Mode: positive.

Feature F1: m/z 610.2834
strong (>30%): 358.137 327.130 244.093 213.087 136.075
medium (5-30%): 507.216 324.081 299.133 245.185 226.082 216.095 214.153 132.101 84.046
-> Low-mass fragments fit 132.101 C6H14NO2+. RT 207 s.

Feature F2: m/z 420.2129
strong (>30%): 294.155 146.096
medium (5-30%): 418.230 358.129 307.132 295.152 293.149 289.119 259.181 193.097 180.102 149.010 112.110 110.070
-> Tentative composition C21H30N3O6+. Confidence 0.59. RT 211 s.
Peak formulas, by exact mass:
307.132 C20H19O3+
295.152 C16H23O5+
293.149 C15H21N2O4+
193.097 C10H13N2O2+
180.102 C10H14NO2+
146.096 C10H12N+

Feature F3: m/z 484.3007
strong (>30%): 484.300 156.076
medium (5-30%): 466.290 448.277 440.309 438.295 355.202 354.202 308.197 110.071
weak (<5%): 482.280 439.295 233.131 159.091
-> Neutral losses: H2O to 466.290, CO2 to 440.309, CH2O2 to 438.295. Ranked ion formulas (unconfirmed): C24H42N3O7+ (score 0.69, explains 70%). Top candidate: [M+H]+ of C24H41N3O7. Assuming C24H42N3O7+: peaks explained: 466.290 C24H40N3O6+, 440.309 C23H42N3O5+, 438.295 C23H40N3O5+, 354.202 C17H28N3O5+, 233.131 C18H17+, 159.091 C10H11N2+, 156.076 C6H10N3O2+, 110.071 C5H8N3+. RT 214 s.

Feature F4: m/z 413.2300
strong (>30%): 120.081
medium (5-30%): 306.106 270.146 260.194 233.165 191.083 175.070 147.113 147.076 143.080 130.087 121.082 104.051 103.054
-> Low-mass fragments fit 147.076 C5H11N2O3+, 103.054 C8H7+. RT 195 s.

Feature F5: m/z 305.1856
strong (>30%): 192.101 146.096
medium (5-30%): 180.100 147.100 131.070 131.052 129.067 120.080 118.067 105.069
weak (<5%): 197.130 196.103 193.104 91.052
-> Likely formula C17H24N2O3 ([M+H]+, ion C17H25N2O3+). A better scan would help confirm this. Confidence 0.75. RT 212 s.
Peak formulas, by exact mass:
192.101 C11H14NO2+
146.096 C10H12N+
131.070 C6H11O3+
120.080 C8H10N+
105.069 C8H9+

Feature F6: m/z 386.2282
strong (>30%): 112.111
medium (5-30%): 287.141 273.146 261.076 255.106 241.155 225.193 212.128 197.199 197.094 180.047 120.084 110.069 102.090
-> Tentative composition C18H32N3O6+. A better scan would help confirm this. Confidence 0.72. RT 194 s.
Peak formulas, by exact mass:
273.146 C15H19N3O2+•
212.128 C11H18NO3+
112.111 C7H14N+

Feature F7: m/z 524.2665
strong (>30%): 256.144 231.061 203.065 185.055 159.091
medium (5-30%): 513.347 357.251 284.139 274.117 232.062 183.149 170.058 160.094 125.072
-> Low-mass fragments fit 159.091 C10H11N2+. Often a marker: 159.091 (tryptophan immonium); isomers are possible. RT 202 s.

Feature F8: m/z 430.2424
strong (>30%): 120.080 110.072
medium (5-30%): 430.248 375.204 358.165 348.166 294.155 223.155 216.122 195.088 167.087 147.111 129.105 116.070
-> Tentative composition C21H36NO8+. A better scan would help confirm this. Confidence 0.75. RT 203 s.
Peak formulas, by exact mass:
375.204 C21H29NO5+•
294.155 C12H24NO7+
223.155 C13H21NO2+•
216.122 C10H18NO4+
195.088 C10H13NO3+•
120.080 C8H10N+
116.070 C5H10NO2+

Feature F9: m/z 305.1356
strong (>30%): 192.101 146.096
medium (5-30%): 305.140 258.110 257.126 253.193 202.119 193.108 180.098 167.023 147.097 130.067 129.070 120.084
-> Composition C15H22NaO5+; not identified further. Another ion of the same compound would help confirm this. Much of the strong signal is not assigned to this ion. RT 210 s.

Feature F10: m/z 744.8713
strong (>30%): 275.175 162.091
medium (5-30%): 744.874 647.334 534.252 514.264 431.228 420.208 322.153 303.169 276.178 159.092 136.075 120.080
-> Low-mass fragments fit 159.092 C10H11N2+, 136.075 C8H10NO+, 120.080 C8H10N+. Often a marker: 159.092 (tryptophan immonium), 136.075 (tyrosine immonium); isomers are possible. RT 225 s.

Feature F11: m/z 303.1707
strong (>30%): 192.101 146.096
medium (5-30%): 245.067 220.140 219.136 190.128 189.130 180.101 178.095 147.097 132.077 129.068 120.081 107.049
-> Likely formula C17H22N2O3 ([M+H]+, ion C17H23N2O3+). A better scan would help confirm this. Confidence 0.74. RT 209 s.
Peak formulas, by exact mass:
219.136 C14H19O2+ (loss of C3H4N2O)
192.101 C11H14NO2+
180.101 C10H14NO2+
146.096 C10H12N+
120.081 C8H10N+
107.049 C7H7O+

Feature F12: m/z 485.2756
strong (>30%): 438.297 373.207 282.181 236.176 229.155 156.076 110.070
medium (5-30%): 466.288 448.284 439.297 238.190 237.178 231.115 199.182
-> Low-mass fragments fit 156.076 C6H10N3O2+, 110.070 C5H8N3+. Often a marker: 110.070 (histidine immonium); isomers are possible. RT 208 s.

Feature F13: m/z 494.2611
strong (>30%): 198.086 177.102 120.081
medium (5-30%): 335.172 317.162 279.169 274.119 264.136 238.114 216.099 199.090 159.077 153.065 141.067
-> Likely formula C23H35N5O7 ([M+H]+, ion C23H36N5O7+). A better scan would help confirm this. Confidence 0.88. RT 194 s.
Peak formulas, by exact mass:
335.172 C18H25NO5+•
279.169 C15H23N2O3+
238.114 C6H16N5O5+
198.086 C8H12N3O3+
177.102 C10H13N2O+
153.065 C7H9N2O2+

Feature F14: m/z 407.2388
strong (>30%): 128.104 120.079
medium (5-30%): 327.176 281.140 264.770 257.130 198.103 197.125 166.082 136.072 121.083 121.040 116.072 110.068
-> Tentative composition C18H35N2O8+. A better scan would help confirm this. RT 204 s.

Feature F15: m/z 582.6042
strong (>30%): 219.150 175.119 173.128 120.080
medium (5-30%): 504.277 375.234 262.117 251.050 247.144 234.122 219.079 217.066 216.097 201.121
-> Low-mass fragments fit 173.128 C8H17N2O2+, 120.080 C8H10N+. Often a marker: 120.080 (phenylalanine immonium); isomers are possible. RT 203 s.

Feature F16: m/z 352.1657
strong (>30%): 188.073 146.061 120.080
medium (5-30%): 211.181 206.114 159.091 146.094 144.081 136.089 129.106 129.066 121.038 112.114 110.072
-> Likely formula C20H21N3O3 ([M+H]+, ion C20H22N3O3+). RT 197 s.

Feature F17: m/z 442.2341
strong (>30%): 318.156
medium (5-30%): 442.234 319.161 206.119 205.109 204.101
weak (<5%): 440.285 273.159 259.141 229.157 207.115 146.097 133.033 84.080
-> Tentative composition C24H32N3O5+. A better scan would help confirm this. Confidence 0.74. RT 220 s.
Peak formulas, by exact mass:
442.234 C24H32N3O5+ precursor
318.156 C17H22N2O4+•
273.159 C16H21N2O2+
205.109 C12H15NO2+•
204.101 C12H14NO2+

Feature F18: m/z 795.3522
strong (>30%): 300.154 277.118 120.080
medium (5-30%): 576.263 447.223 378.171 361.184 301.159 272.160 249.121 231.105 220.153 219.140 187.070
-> Low-mass fragments fit 120.080 C8H10N+. Often a marker: 120.080 (phenylalanine immonium); isomers are possible. RT 218 s.

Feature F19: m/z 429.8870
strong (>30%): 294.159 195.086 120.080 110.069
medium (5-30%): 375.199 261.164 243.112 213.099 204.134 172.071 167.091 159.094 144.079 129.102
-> Low-mass fragments fit 129.102 C6H13N2O+. RT 204 s.

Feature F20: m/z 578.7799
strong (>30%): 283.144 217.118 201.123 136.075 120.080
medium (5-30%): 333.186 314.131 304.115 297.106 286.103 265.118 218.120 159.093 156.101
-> Low-mass fragments fit 156.101 C8H14NO2+, 136.075 C8H10NO+, 120.080 C8H10N+. Often a marker: 136.075 (tyrosine immonium), 120.080 (phenylalanine immonium); isomers are possible. RT 205 s.

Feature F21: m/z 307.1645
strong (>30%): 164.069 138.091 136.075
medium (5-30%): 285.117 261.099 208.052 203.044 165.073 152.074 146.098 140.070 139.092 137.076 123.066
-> Tentative composition C16H23N2O4+. Confidence 0.79. RT 204 s.
Peak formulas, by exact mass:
140.070 C7H10NO2+
138.091 C8H12NO+
136.075 C8H10NO+

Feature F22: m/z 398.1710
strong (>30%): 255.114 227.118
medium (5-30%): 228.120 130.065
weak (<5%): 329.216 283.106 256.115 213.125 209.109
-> Likely formula C21H23N3O5 ([M+H]+, ion C21H24N3O5+). A better scan would help confirm this. Confidence 0.87. RT 223 s.
Peak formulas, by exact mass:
283.106 C16H15N2O3+
227.118 C14H15N2O+
130.065 C9H8N+

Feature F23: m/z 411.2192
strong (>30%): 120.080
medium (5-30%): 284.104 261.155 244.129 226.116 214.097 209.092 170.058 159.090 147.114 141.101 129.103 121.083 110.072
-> Tentative composition C23H28FN4O2+. A better scan would help confirm this. Confidence 0.82. RT 197 s.
Chance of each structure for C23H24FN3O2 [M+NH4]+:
Pirenperone, Cc1nc2ccccn2c(=O)c1CCN1CCC(C(=O)c2ccc(F)cc2)CC1, p=14%
none of these, p=86%
Peak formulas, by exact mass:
170.058 C9H6N4+•
159.090 C10H11N2+
129.103 C6H13N2O+
120.080 C8H10N+

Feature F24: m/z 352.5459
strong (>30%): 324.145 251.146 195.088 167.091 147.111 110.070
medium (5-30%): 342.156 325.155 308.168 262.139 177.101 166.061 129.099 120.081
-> Low-mass fragments fit 110.070 C5H8N3+. Often a marker: 110.070 (histidine immonium); isomers are possible. RT 200 s.

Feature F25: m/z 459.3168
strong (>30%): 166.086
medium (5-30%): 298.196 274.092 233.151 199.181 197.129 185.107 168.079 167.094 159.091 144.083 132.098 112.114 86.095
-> Likely formula C22H42N4O6 ([M+H]+, ion C22H43N4O6+). A better scan would help confirm this. Confidence 0.92. RT 214 s.
Peak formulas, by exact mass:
298.196 C11H28N3O6+
233.151 C13H19N3O+•
185.107 C12H13N2+
167.094 C9H13NO2+•
166.086 C9H12NO2+
159.091 C10H11N2+
86.095 C5H12N+

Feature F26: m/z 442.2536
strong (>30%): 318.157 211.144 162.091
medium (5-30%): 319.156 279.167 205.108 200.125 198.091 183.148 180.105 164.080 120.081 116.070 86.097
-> Tentative composition C21H36N3O7+. A better scan would help confirm this. RT 217 s.

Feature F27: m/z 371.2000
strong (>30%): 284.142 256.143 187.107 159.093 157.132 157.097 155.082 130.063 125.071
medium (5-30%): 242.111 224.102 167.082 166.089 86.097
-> Low-mass fragments fit 157.097 C7H13N2O2+, 86.097 C5H12N+. Often a marker: 86.097 (leucine or isoleucine immonium); isomers are possible. RT 217 s.

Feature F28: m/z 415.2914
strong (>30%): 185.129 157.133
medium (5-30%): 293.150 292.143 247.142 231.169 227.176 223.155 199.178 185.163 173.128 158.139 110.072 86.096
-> Likely formula C20H38N4O5 ([M+H]+, ion C20H39N4O5+). A better scan would help confirm this. Confidence 0.73. RT 204 s.
Peak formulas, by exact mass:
231.169 C11H23N2O3+
223.155 C11H19N4O+
173.128 C8H17N2O2+
157.133 C8H17N2O+
86.096 C5H12N+

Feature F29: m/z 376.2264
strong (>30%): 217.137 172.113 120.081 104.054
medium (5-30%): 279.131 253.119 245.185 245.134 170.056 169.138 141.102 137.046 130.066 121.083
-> Tentative composition C17H34N3O4S+. A better scan would help confirm this. RT 202 s.

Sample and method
Source: Mus musculus
Mass spectrometer: impact
Study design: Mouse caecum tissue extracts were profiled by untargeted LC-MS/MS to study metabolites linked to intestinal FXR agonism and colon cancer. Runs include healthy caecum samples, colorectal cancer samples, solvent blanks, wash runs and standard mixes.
Sample metadata: health: healthy; extract: methanol-water (1:1); method: C18 RP-UHPLC, Bruker Maxis Impact, positive ESI; material: caecum tissue
Project: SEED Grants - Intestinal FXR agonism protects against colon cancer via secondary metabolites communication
Keywords: SEED Grants, Mouse, GNPS, Metabolomics
